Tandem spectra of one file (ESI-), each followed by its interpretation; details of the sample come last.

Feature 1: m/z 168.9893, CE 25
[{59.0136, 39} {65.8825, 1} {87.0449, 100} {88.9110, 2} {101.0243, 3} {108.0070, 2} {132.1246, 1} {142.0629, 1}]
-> Unassigned. Elutes at 10.8 min.

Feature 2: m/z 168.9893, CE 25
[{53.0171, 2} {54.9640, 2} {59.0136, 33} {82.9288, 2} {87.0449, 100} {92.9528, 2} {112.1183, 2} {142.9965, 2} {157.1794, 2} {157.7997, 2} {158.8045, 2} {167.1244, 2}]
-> Unassigned. Elutes at 10.8 min.

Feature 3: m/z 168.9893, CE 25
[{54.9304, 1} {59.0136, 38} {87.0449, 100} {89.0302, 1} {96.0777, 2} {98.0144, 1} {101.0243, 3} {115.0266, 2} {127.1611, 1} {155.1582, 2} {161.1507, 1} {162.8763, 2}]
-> No annotation. Elutes at 10.8 min.

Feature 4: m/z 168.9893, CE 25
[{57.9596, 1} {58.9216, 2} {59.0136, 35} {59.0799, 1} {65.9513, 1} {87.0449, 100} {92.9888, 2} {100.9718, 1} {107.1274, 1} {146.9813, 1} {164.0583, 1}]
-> Unassigned. Elutes at 10.9 min.

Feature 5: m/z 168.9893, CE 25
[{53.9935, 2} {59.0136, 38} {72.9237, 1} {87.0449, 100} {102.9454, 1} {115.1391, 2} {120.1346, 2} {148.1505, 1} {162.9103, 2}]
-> Unknown. Elutes at 10.9 min.

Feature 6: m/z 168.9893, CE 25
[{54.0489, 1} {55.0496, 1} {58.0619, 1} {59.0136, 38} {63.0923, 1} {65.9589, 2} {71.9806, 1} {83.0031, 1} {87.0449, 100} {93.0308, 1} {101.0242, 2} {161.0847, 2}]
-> Not annotated. Elutes at 10.9 min.

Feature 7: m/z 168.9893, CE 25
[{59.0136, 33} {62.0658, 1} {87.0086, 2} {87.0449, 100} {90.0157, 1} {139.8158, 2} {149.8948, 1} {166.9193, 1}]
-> Unknown. Elutes at 10.9 min.

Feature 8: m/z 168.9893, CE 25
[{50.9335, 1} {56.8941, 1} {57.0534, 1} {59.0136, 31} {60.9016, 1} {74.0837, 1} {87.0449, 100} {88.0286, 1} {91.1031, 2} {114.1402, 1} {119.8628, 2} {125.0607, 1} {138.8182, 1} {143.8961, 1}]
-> No annotation. Elutes at 10.9 min.

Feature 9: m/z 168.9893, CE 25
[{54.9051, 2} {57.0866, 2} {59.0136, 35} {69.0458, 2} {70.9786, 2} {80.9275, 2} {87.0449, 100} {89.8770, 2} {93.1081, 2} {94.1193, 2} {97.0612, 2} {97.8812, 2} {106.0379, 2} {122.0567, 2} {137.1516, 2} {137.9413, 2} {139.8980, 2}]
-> No confident match or formula. Elutes at 10.9 min.

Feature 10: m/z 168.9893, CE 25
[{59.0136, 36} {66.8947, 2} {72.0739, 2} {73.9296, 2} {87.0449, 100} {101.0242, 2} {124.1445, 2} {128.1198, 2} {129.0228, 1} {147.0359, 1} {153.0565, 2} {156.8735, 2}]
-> Not annotated. Elutes at 10.9 min.

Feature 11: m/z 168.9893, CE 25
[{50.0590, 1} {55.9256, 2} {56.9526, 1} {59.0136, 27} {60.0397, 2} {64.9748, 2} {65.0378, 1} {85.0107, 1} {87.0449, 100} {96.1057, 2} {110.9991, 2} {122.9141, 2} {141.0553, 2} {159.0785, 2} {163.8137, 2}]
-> No annotation. Elutes at 10.9 min.

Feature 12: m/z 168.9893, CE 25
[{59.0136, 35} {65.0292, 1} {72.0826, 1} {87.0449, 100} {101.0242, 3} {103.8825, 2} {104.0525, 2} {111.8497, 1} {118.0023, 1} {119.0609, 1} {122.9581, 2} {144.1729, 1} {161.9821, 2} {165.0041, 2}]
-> No confident match or formula. Elutes at 10.9 min.

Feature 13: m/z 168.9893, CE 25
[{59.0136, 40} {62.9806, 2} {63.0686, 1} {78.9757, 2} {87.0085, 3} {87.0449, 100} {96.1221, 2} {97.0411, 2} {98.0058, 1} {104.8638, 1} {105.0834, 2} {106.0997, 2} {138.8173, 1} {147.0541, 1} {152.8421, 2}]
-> No annotation. Elutes at 10.9 min.

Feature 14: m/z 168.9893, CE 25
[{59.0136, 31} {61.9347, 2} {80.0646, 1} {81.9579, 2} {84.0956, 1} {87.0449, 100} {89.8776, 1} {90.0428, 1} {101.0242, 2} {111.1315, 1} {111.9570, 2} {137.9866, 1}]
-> Unassigned. Elutes at 10.9 min.

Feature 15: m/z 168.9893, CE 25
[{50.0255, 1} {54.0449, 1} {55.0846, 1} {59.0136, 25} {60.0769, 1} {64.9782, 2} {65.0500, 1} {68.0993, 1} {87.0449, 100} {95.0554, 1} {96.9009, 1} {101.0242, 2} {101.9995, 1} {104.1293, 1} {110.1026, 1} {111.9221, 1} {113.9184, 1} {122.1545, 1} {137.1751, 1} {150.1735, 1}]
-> No confident match or formula. Elutes at 11.0 min.

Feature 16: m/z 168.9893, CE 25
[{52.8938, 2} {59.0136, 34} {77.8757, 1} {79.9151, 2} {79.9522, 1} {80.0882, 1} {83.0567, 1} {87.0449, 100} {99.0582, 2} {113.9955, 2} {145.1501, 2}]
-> No confident match or formula. Elutes at 11.0 min.

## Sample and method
Instrument: Thermo Scientific Orbitrap Fusion
Run type: blank
Project: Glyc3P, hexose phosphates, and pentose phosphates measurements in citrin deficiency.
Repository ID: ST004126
